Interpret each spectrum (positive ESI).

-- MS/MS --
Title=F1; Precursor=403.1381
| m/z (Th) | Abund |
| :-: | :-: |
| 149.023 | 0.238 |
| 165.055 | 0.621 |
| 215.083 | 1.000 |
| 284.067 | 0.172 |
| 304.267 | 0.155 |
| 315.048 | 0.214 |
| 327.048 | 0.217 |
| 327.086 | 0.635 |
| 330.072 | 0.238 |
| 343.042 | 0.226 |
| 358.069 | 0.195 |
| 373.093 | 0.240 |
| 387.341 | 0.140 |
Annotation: Best ion formula, uncertain: C21H23O8+.

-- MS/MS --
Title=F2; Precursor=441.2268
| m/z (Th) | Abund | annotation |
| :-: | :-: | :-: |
| 67.054 | 0.139 | C5H7+ |
| 79.054 | 0.226 | C6H7+ |
| 81.070 | 0.195 | C6H9+ |
| 91.054 | 0.194 | C7H7+ |
| 93.070 | 0.070 | C7H9+ |
| 94.041 | 0.066 |  |
| 95.049 | 0.125 | C6H7O+ |
| 95.086 | 0.191 | C7H11+ |
| 105.070 | 0.176 | C8H9+ |
| 107.049 | 0.125 | C7H7O+ |
| 108.057 | 0.058 |  |
| 109.065 | 0.378 | C7H9O+ |
| 123.044 | 0.066 | C7H7O2+ |
| 125.060 | 0.155 | C7H9O2+ |
| 137.060 | 0.375 | C8H9O2+ |
| 138.068 | 0.509 | C8H10O2+• |
| 150.031 | 1.000 | C8H6O3+• |
| 151.075 | 0.060 | C9H11O2+ |
| 163.039 | 0.179 | C9H7O3+ |
| 192.041 | 0.067 |  |
| 197.060 | 0.073 | C13H9O2+ |
| 215.070 | 0.095 | C13H11O3+ |
Annotation: [M+H]+ of C26H32O6; best candidate, uncertain: CCCCCc1cc2cc(O)cc(Oc3c(O)cc(OC)cc3CCCCC)c2c(=O)o1. (p = 0.62).
Possible structures for C26H32O6 [M+H]+ (probability): CCCCCc1cc2cc(O)cc(Oc3c(O)cc(OC)cc3CCCCC)c2c(=O)o1 0.62; not listed 0.38

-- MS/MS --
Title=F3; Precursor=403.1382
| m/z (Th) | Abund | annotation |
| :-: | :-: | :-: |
| 111.129 | 0.201 |  |
| 165.055 | 0.417 | C9H9O3+ |
| 327.086 | 1.000 | C18H15O6+ (C3H8O2 lost) |
| 335.346 | 0.244 |  |
| 373.091 | 0.389 | C19H17O8+ (C2H6 lost) |
| 378.191 | 0.233 |  |
Annotation: Likely formula C21H22O8 ([M+H]+, ion C21H23O8+). (p = 0.74).
Possible structures for C21H22O8 [M+H]+ (probability): COc1ccc(OC)c(-c2cc(=O)c3c(OC)c(OC)c(OC)c(OC)c3o2)c1 0.30; Nobiletin, COc1ccc(-c2cc(=O)c3c(OC)c(OC)c(OC)c(OC)c3o2)cc1OC 0.06; Hexamethylquercetagetin, COc1ccc(-c2oc3cc(OC)c(OC)c(OC)c3c(=O)c2OC)cc1OC 0.05; not listed 0.59

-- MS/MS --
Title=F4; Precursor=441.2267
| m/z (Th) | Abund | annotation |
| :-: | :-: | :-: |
| 81.070 | 0.149 | C6H9+ |
| 95.085 | 0.335 | C7H11+ |
| 105.070 | 0.089 | C8H9+ |
| 109.065 | 0.100 | C7H9O+ |
| 125.060 | 0.250 | C7H9O2+ |
| 133.101 | 0.106 | C10H13+ |
| 137.060 | 0.919 | C8H9O2+ |
| 138.068 | 0.368 | C8H10O2+• |
| 150.031 | 0.075 |  |
| 152.083 | 0.131 | C9H12O2+• |
| 161.096 | 0.085 | C11H13O+ |
| 165.128 | 0.200 | C11H17O+ |
| 192.042 | 0.420 | C10H8O4+• |
| 193.122 | 0.151 | C12H17O2+ |
| 215.071 | 0.079 | C13H11O3+ |
| 230.094 | 0.167 | C14H14O3+• |
| 248.104 | 0.366 | C14H16O4+• |
| 249.112 | 0.098 | C14H17O4+ |
| 325.143 | 0.090 | C20H21O4+ |
| 353.138 | 0.303 | C21H21O5+ (C5H12O lost) |
| 371.149 | 1.000 | C21H23O6+ (C5H10 lost) |
| 441.227 | 0.401 | C26H33O6+ precursor |
Annotation: [M+H]+ of C26H32O6; best candidate, uncertain: CCCCCc1cc2cc(O)cc(Oc3c(O)cc(OC)cc3CCCCC)c2c(=O)o1. Likely class: Isocoumarins and derivatives. (p = 0.60).
Possible structures for C26H32O6 [M+H]+ (probability): CCCCCc1cc2cc(O)cc(Oc3c(O)cc(OC)cc3CCCCC)c2c(=O)o1 0.60; not listed 0.40

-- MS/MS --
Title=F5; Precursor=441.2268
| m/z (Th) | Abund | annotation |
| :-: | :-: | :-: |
| 67.054 | 0.113 | C5H7+ |
| 79.054 | 0.198 | C6H7+ |
| 81.070 | 0.168 | C6H9+ |
| 91.054 | 0.178 | C7H7+ |
| 94.041 | 0.068 |  |
| 95.049 | 0.131 | C6H7O+ |
| 95.085 | 0.186 | C7H11+ |
| 105.045 | 0.038 |  |
| 105.070 | 0.145 | C8H9+ |
| 107.049 | 0.147 | C7H7O+ |
| 108.057 | 0.036 |  |
| 109.065 | 0.382 | C7H9O+ |
| 123.044 | 0.077 | C7H7O2+ |
| 125.060 | 0.136 | C7H9O2+ |
| 137.060 | 0.384 | C8H9O2+ |
| 138.067 | 0.496 | C8H10O2+• |
| 150.031 | 1.000 | C8H6O3+• |
| 151.076 | 0.059 | C9H11O2+ |
| 163.039 | 0.159 | C9H7O3+ |
| 192.043 | 0.074 |  |
| 197.060 | 0.087 | C13H9O2+ |
| 215.071 | 0.086 | C13H11O3+ |
Annotation: [M+H]+ of C26H32O6; best candidate, uncertain: CCCCCc1cc2cc(O)cc(Oc3c(O)cc(OC)cc3CCCCC)c2c(=O)o1. Likely class: Isocoumarins and derivatives. (p = 0.63).
Possible structures for C26H32O6 [M+H]+ (probability): CCCCCc1cc2cc(O)cc(Oc3c(O)cc(OC)cc3CCCCC)c2c(=O)o1 0.63; not listed 0.37

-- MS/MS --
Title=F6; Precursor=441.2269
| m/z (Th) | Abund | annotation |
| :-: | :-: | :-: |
| 81.070 | 0.310 | C6H9+ |
| 91.054 | 0.130 | C7H7+ benzyl/tropylium |
| 93.070 | 0.109 | C7H9+ |
| 95.086 | 0.439 | C7H11+ |
| 105.070 | 0.215 | C8H9+ |
| 109.065 | 0.370 | C7H9O+ |
| 125.060 | 0.351 | C7H9O2+ |
| 133.101 | 0.173 | C10H13+ |
| 137.060 | 1.000 | C8H9O2+ |
| 138.068 | 0.765 | C8H10O2+• |
| 150.031 | 0.743 | C8H6O3+• |
| 152.084 | 0.168 | C9H12O2+• |
| 165.128 | 0.151 | C11H17O+ |
| 192.042 | 0.680 | C10H8O4+• |
| 212.084 | 0.114 | C14H12O2+• |
| 215.070 | 0.222 | C13H11O3+ |
| 227.071 | 0.154 | C14H11O3+ |
| 230.094 | 0.168 | C14H14O3+• |
| 311.128 | 0.127 | C19H19O4+ |
| 325.144 | 0.115 | C20H21O4+ |
| 353.137 | 0.145 | C21H21O5+ (C5H12O lost) |
| 371.149 | 0.394 | C21H23O6+ (C5H10 lost) |
Annotation: [M+H]+ of C26H32O6, probably CCCCCc1cc2cc(O)cc(Oc3c(O)cc(OC)cc3CCCCC)c2c(=O)o1. Likely class: Isocoumarins and derivatives. (p = 0.72).
Possible structures for C26H32O6 [M+H]+ (probability): CCCCCc1cc2cc(O)cc(Oc3c(O)cc(OC)cc3CCCCC)c2c(=O)o1 0.72; not listed 0.28

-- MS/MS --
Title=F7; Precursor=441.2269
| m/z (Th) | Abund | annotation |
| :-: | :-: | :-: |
| 67.095 | 0.053 |  |
| 81.070 | 0.256 | C6H9+ |
| 93.070 | 0.093 | C7H9+ |
| 95.085 | 0.394 | C7H11+ |
| 105.070 | 0.111 | C8H9+ |
| 109.065 | 0.333 | C7H9O+ |
| 125.060 | 0.316 | C7H9O2+ |
| 133.101 | 0.076 | C10H13+ |
| 137.060 | 1.000 | C8H9O2+ |
| 138.067 | 0.741 | C8H10O2+• |
| 150.031 | 0.712 | C8H6O3+• |
| 151.075 | 0.055 | C9H11O2+ |
| 152.082 | 0.190 | C9H12O2+• |
| 165.126 | 0.065 |  |
| 192.042 | 0.741 | C10H8O4+• |
| 215.070 | 0.188 | C13H11O3+ |
| 221.194 | 0.072 |  |
| 230.094 | 0.069 |  |
| 325.143 | 0.063 | C20H21O4+ |
| 338.120 | 0.070 |  |
| 353.139 | 0.118 | C21H21O5+ (C5H12O lost) |
| 371.148 | 0.294 | C21H23O6+ (C5H10 lost) |
Annotation: [M+H]+ of C26H32O6, probably CCCCCc1cc2cc(O)cc(Oc3c(O)cc(OC)cc3CCCCC)c2c(=O)o1. Likely class: Isocoumarins and derivatives. (p = 0.72).
Possible structures for C26H32O6 [M+H]+ (probability): CCCCCc1cc2cc(O)cc(Oc3c(O)cc(OC)cc3CCCCC)c2c(=O)o1 0.72; not listed 0.28

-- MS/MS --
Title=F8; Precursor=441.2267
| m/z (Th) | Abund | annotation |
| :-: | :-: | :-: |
| 55.054 | 0.040 | C4H7+ |
| 67.054 | 0.148 | C5H7+ |
| 79.054 | 0.203 | C6H7+ |
| 81.070 | 0.214 | C6H9+ |
| 81.943 | 0.035 |  |
| 91.054 | 0.195 | C7H7+ |
| 95.049 | 0.080 | C6H7O+ |
| 95.086 | 0.193 | C7H11+ |
| 105.070 | 0.088 | C8H9+ |
| 107.049 | 0.152 | C7H7O+ |
| 109.065 | 0.420 | C7H9O+ |
| 125.060 | 0.149 | C7H9O2+ |
| 137.060 | 0.339 | C8H9O2+ |
| 138.068 | 0.612 | C8H10O2+• |
| 150.031 | 1.000 | C8H6O3+• |
| 163.039 | 0.148 | C9H7O3+ |
| 177.056 | 0.040 |  |
| 201.056 | 0.037 |  |
| 215.070 | 0.082 | C13H11O3+ |
Annotation: [M+H]+ of C26H32O6; best candidate, uncertain: CCCCCc1cc2cc(O)cc(Oc3c(O)cc(OC)cc3CCCCC)c2c(=O)o1. Likely class: Isocoumarins and derivatives. (p = 0.64).
Possible structures for C26H32O6 [M+H]+ (probability): CCCCCc1cc2cc(O)cc(Oc3c(O)cc(OC)cc3CCCCC)c2c(=O)o1 0.64; not listed 0.36
